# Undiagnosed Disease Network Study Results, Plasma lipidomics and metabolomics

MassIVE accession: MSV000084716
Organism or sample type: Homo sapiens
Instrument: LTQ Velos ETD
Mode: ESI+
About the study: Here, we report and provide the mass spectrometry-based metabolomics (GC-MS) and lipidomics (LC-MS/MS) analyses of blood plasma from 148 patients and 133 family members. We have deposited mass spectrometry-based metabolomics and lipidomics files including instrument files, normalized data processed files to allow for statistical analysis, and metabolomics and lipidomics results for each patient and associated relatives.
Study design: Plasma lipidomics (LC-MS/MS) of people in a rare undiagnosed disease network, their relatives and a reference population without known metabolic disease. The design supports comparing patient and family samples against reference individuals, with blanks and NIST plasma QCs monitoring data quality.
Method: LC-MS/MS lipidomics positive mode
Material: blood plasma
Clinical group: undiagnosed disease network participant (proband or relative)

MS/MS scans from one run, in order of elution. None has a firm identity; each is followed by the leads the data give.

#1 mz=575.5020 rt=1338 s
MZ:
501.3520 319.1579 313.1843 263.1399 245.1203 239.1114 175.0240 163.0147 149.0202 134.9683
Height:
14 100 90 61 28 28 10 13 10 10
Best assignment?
Ion formula C37H67O4+; adduct and structure open. A better scan would help confirm this. Much of the strong signal is not assigned to this ion.

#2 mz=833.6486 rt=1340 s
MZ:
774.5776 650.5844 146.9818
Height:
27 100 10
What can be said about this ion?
Likely the lipid SM 42:3;O2 (C47H91N2O6P, [M+Na]+).
Assigned peaks: m/z 146.9818 C2H5NaO4P+ | m/z 774.5776 C44H82NNaO6P+

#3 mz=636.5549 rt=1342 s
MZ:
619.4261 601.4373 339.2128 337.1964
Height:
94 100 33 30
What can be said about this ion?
Ion formula probably C39H74NO5+. A better scan would help confirm this. Much of the strong signal is not assigned to this ion.

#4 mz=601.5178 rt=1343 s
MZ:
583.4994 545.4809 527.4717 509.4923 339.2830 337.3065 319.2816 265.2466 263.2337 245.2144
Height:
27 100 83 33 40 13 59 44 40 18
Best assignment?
Ion formula probably C39H69O4+. Much of the strong signal is not assigned to this ion.

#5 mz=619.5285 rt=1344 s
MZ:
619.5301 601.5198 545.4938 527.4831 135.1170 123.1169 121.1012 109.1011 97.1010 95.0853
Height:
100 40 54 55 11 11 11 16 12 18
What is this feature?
Ion C39H71O5+, likely [M+H]+ of C39H70O5; structure open.
Assigned peaks: m/z 95.0853 C7H11+ | m/z 97.1010 C7H13+ | m/z 109.1011 C8H13+ | m/z 121.1012 C9H13+ | m/z 123.1169 C9H15+ | m/z 135.1170 C10H15+ | m/z 527.4831 C36H63O2+ | m/z 545.4938 C36H65O3+ | m/z 601.5198 C39H69O4+ | m/z 619.5301 C39H71O5+ (precursor)

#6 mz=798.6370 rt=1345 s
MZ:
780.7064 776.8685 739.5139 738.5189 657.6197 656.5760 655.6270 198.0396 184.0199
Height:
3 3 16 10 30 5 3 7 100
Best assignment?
Ion formula probably C46H89NO7P+. A better scan would help confirm this.

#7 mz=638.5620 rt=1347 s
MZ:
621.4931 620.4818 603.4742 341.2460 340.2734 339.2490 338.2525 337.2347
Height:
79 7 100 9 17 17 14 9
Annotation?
Ion formula probably C39H74NO5+. What was isolated is the M+2 isotope of that ion.

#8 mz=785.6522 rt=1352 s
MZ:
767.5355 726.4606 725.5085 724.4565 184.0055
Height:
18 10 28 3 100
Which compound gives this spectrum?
Ion formula probably C45H90N2O6P+.

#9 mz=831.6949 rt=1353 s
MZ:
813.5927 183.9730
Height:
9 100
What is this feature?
Ion formula probably C47H96N2O7P+. A better scan would help confirm this.

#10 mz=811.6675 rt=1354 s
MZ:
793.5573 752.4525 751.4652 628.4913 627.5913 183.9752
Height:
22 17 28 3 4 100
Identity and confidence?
Ion formula probably C47H92N2O6P+. A better scan would help confirm this.

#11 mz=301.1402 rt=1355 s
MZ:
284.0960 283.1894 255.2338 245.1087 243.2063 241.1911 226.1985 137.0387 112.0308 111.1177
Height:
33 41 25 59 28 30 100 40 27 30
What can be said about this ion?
Ion formula probably C16H22NaO4+. A better scan would help confirm this.

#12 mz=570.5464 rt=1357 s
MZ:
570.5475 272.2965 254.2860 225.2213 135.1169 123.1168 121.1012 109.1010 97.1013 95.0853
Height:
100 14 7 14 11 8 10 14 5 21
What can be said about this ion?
Ion formula probably C35H72NO4+. A better scan would help confirm this.
Assigned peaks: m/z 95.0853 C7H11+ | m/z 97.1013 C7H13+ | m/z 109.1010 C8H13+ | m/z 121.1012 C9H13+ | m/z 123.1168 C9H15+ | m/z 135.1169 C10H15+ | m/z 225.2213 C15H29O+ | m/z 570.5475 C35H72NO4+ (precursor)

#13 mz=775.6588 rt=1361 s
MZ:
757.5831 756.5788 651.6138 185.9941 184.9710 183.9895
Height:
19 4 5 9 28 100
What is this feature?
Ion formula probably C44H90N2O6P+. What was isolated is the M+2 isotope of that ion.

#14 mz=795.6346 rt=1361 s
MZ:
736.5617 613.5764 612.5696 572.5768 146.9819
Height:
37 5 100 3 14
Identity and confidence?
Ion C44H89N2NaO6P+, likely [M+Na]+ of C44H89N2O6P; structure open. Likely class: Sphingolipids.
Assigned peaks: m/z 146.9819 C2H5NaO4P+ | m/z 736.5617 C41H80NNaO6P+

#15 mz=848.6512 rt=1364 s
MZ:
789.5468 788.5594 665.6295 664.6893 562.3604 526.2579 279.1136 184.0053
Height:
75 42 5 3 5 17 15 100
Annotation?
Ion formula C50H91NO7P+; adduct and structure open. A better scan would help confirm this. Much of the strong signal is not assigned to this ion.

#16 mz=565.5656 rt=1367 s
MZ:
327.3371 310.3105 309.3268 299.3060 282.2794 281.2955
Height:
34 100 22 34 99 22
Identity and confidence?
Likely N-[2-(hexadecanoylamino)ethyl]octadecanamide, CCCCCCCCCCCCCCCCCC(=O)NCCNC(=O)CCCCCCCCCCCCCCC or a close isomer (C36H72N2O2, [M+H]+). Likely class: Fatty Acyls.
Assigned peaks: m/z 281.2955 C18H37N2+ | m/z 282.2794 C18H36NO+ | m/z 299.3060 C18H39N2O+ | m/z 309.3268 C20H41N2+ | m/z 310.3105 C20H40NO+ | m/z 327.3371 C20H43N2O+
Possible structures for C36H72N2O2 [M+H]+ (probability): N-[2-(hexadecanoylamino)ethyl]octadecanamide, CCCCCCCCCCCCCCCCCC(=O)NCCNC(=O)CCCCCCCCCCCCCCC 73% | something else 27%

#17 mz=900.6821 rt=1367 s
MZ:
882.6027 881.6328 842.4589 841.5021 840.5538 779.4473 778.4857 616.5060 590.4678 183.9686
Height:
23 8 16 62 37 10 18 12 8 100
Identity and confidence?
Ion formula probably C54H95NO7P+. A better scan would help confirm this. Much of the strong signal is not assigned to this ion.

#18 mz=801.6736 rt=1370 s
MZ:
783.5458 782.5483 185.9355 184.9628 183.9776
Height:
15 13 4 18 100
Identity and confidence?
Ion formula probably C46H92N2O6P+. What was isolated is the M+2 isotope of that ion.

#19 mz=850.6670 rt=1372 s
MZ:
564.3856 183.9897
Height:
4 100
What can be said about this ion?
Ion formula probably C50H93NO7P+. Much of the strong signal is not assigned to this ion.

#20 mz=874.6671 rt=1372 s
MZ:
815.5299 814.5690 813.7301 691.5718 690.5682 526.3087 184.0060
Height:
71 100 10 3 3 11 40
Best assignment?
Ion formula probably C52H93NO7P+. A better scan would help confirm this. Much of the strong signal is not assigned to this ion.

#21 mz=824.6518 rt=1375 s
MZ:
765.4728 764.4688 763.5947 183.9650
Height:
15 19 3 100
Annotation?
Ion formula probably C48H91NO7P+. A better scan would help confirm this.
Assigned peaks: m/z 183.9650 C2H3NO7P+

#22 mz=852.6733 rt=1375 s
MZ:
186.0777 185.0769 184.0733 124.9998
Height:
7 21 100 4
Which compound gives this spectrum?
Likely the lipid PC O-42:5 (C50H92NO7P, [M+H]+). What was isolated is the M+2 isotope of that ion.

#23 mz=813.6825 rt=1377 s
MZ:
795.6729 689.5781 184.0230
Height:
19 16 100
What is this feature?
Ion formula C47H94N2O6P+; adduct and structure open. A better scan would help confirm this.

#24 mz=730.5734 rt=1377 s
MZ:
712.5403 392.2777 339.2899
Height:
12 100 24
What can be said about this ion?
Ion formula C41H81NO7P+; adduct and structure open.

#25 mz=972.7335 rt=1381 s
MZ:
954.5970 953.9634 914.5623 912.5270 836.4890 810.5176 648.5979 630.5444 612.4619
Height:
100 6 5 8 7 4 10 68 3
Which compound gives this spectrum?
Ion formula probably C54H102NO13+. A better scan would help confirm this. Much of the strong signal is not assigned to this ion.

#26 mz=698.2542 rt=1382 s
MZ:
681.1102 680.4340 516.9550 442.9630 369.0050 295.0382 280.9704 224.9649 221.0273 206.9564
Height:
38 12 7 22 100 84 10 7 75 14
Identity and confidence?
Likely siloxane background ion. A better scan would help confirm this.

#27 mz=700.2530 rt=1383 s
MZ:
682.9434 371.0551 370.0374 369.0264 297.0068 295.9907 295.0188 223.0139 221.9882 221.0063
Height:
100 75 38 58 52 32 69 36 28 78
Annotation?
Likely siloxane background ion. A better scan would help confirm this.

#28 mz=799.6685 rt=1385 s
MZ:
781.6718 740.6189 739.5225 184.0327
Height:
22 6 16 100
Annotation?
Ion formula probably C46H92N2O6P+. A better scan would help confirm this.

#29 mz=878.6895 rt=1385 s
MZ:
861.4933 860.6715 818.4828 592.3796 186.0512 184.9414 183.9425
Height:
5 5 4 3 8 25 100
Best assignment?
Ion formula probably C52H95NO7P+. What was isolated is the M+2 isotope of that ion.

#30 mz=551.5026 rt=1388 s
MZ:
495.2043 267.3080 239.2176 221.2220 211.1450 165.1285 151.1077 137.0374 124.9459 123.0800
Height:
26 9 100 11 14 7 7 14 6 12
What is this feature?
Ion formula C35H67O4+; adduct and structure open. A better scan would help confirm this.

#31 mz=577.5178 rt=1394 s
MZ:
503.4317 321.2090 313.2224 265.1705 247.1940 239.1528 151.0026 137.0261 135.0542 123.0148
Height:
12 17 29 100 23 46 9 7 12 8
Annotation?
Ion formula C37H69O4+; adduct and structure open. A better scan would help confirm this. Much of the strong signal is not assigned to this ion.

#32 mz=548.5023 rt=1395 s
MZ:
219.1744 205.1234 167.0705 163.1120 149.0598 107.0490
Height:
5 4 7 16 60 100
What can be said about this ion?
Likely Irganox 1076, CCCCCCCCCCCCCCCCCCOC(=O)CCc1cc(C(C)(C)C)c(O)c(C(C)(C)C)c1 or a close isomer (C35H62O3, [M+NH4]+). Likely class: Fatty Acyls.
Assigned peaks: m/z 107.0490 C7H7O+ | m/z 149.0598 C9H9O2+ | m/z 163.1120 C11H15O+ | m/z 167.0705 C9H11O3+ | m/z 219.1744 C15H23O+
Possible structures for C35H62O3 [M+NH4]+ (probability): Irganox 1076, CCCCCCCCCCCCCCCCCCOC(=O)CCc1cc(C(C)(C)C)c(O)c(C(C)(C)C)c1 81% | something else 19%

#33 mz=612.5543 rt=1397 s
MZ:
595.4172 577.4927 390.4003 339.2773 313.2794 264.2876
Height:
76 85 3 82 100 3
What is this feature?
Ion formula probably C37H74NO5+.

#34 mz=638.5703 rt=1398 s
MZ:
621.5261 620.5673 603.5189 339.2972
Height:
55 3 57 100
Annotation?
Ion formula C39H76NO5+; adduct and structure open. A better scan would help confirm this. Much of the strong signal is not assigned to this ion.
